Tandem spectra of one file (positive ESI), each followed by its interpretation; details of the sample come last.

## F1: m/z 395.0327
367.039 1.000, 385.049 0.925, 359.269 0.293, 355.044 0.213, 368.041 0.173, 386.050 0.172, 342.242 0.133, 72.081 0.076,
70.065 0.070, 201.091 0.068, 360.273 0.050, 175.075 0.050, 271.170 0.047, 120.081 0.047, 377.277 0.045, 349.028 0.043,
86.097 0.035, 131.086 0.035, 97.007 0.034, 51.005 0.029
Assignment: Neutral losses: CO to 367.039. By mass alone: 72.081 C4H10N+, 70.065 C4H8N+. Observed at 3.1 min.

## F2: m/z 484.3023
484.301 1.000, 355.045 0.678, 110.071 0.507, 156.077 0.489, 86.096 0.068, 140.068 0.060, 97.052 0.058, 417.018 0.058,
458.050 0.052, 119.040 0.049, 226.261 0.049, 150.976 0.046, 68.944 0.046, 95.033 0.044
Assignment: Likely formula C24H41N3O7 ([M+H]+, ion C24H42N3O7+). This scan alone may not settle the call. Estimated probability 0.77. Observed at 3.0 min.
Peak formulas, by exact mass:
- 86.096 C5H12N+
- 110.071 C5H8N3+
- 156.077 C6H10N3O2+
- 484.301 precursor

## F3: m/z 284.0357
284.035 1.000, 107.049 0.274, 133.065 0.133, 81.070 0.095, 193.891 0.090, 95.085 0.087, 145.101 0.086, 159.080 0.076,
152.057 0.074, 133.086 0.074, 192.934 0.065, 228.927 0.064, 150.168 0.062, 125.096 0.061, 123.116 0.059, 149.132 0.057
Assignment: By mass alone: 81.070 C6H9+. Observed at 3.2 min.

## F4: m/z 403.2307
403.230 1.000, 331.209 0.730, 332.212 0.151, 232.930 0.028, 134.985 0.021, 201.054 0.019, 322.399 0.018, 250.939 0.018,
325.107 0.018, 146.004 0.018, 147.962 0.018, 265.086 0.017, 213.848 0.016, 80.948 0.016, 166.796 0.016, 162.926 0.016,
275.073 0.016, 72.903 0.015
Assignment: Likely formula C18H36O8 ([M+Na]+, ion C18H36NaO8+). This scan alone may not settle the call. Estimated probability 0.90. Observed at 3.3 min.
Chance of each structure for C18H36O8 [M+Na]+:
- CCC(C)COCCOCCOCCOCCOCCOCCC(=O)O (0.27)
- CCCCCOCCOCCOCCOCCOCCOCCC(=O)O (0.24)
- none of these (0.49)
Peak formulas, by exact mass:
- 331.209 C15H32NaO6+ (C3H4O2 lost)
- 403.230 precursor

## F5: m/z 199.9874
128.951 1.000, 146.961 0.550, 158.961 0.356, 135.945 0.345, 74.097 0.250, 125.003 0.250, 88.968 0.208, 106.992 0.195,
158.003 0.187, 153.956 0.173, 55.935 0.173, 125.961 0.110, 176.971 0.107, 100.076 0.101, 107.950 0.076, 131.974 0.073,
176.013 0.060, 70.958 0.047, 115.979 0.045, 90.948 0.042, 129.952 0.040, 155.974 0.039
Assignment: Reads as inorganic or metal-containing ion. Estimated probability 0.80. Observed at 3.3 min.

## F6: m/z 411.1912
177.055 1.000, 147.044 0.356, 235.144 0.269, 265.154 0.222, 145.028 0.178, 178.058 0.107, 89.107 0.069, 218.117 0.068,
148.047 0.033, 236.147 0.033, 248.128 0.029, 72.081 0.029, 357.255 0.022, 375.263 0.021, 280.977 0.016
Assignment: Likely COc1cc(C=CC(=O)NCCCCNC(=O)C=Cc2ccc(O)cc2)ccc1O (C23H26N2O5, [M+H]+). Estimated probability 0.71. Observed at 3.0 min.
Chance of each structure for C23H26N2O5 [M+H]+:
- COc1cc(C=CC(=O)NCCCCNC(=O)C=Cc2ccc(O)cc2)ccc1O (0.71)
- Coumaroyl feruloylputrescine, COc1cc(C=CC(=O)N(CCCCN)C(=O)C=Cc2ccc(O)cc2)ccc1O (0.04)
- none of these (0.25)
Peak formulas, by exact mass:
- 89.107 C4H13N2+
- 145.028 C9H5O2+
- 147.044 C9H7O2+ coumaroyl acylium
- 177.055 C10H9O3+ feruloyl acylium
- 218.117 C13H16NO2+
- 235.144 C13H19N2O2+
- 265.154 C14H21N2O3+

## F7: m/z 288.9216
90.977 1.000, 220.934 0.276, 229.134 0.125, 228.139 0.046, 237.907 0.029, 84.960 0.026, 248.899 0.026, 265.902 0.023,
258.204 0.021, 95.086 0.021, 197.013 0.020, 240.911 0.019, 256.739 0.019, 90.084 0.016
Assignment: Reads as inorganic or metal-containing ion. Estimated probability 0.80. Observed at 3.2 min.

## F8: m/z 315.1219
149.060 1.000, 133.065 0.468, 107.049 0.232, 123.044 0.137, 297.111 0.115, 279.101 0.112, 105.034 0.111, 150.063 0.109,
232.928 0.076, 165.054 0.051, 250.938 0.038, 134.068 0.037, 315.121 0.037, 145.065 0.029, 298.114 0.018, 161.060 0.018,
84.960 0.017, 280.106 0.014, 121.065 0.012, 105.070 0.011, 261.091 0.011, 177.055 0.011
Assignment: Likely formula C18H18O5 ([M+H]+, ion C18H19O5+). Estimated probability 0.98. Observed at 3.0 min.
Chance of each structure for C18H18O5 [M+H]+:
- 4-Hydroxyenterolactone, O=C1OCC(Cc2cccc(O)c2)C1Cc1ccc(O)c(O)c1 (0.23)
- 4'-Hydroxyenterolactone, O=C1OCC(Cc2ccc(O)c(O)c2)C1Cc1cccc(O)c1 (0.20)
- 5-Hydroxyenterolactone, O=C1OCC(Cc2cccc(O)c2)C1Cc1cc(O)cc(O)c1 (0.06)
- 2'-Hydroxyenterolactone, O=C1OCC(Cc2cccc(O)c2O)C1Cc1cccc(O)c1 (0.05)
- none of these (0.46)
Peak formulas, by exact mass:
- 105.034 C7H5O+
- 107.049 C7H7O+
- 123.044 C7H7O2+
- 133.065 C9H9O+
- 149.060 C9H9O2+
- 165.054 C9H9O3+
- 279.101 C18H15O3+ (2 H2O lost)
- 297.111 C18H17O4+ (H2O lost)
- 315.121 precursor

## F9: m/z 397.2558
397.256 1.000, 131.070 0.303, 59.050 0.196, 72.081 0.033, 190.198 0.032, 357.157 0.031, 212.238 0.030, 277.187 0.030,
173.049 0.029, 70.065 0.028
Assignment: Likely formula C20H38O6 ([M+Na]+, ion C20H38NaO6+). Another ion of the same compound would help confirm this. Estimated probability 0.79. Observed at 3.2 min.
Peak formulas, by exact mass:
- 59.050 C3H7O+
- 131.070 C6H11O3+
- 397.256 precursor

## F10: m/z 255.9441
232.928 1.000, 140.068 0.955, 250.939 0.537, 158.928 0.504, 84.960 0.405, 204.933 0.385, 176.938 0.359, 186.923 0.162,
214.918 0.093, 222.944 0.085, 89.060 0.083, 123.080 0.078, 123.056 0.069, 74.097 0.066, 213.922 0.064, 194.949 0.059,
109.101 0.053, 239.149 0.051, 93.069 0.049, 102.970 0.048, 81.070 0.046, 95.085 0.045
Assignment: Reads as inorganic or metal-containing ion. Estimated probability 0.80. Observed at 3.0 min.

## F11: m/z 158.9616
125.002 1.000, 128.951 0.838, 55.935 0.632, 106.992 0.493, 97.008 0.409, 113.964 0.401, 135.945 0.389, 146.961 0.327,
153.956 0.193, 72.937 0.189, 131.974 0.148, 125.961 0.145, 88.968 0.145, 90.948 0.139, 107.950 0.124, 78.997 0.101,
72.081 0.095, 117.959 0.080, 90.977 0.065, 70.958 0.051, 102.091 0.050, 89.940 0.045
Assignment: Reads as inorganic or metal-containing ion. Estimated probability 0.80. Observed at 3.2 min.

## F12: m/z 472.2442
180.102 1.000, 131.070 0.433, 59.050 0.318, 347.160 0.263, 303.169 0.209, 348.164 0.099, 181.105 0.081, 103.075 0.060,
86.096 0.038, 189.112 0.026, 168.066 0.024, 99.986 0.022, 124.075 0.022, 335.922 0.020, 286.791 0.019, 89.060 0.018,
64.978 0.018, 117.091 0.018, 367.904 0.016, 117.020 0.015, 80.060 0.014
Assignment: By mass alone: 59.050 C3H7O+. Candidate ion formulas, none certain: C25H34N3O6+, score 0.26. Observed at 3.2 min.

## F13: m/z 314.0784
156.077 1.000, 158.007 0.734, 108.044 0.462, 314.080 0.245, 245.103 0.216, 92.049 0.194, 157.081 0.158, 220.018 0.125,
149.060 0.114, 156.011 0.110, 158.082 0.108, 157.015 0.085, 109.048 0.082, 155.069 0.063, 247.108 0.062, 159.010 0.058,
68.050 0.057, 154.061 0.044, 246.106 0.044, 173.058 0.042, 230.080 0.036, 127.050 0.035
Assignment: By mass alone: 158.082 C7H12NO3+, 92.049 C6H6N+, 68.050 C4H6N+. Observed at 3.1 min.

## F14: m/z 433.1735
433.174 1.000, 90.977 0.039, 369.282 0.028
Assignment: Ion formula probably C23H26N2NaO5+. This scan alone may not settle the call. Observed at 3.2 min.

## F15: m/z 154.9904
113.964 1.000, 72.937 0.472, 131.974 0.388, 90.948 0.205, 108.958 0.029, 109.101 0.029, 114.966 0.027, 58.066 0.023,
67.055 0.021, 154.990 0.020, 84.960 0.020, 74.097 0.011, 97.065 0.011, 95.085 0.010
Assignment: Reads as inorganic or metal-containing ion. Estimated probability 0.80. Observed at 3.2 min.

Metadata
Organism or sample type: Mus musculus
Instrument: Q Exactive
Material: feces
Method: C18 UHPLC, Q Exactive, positive mode
Strain: C57BL/6N
Data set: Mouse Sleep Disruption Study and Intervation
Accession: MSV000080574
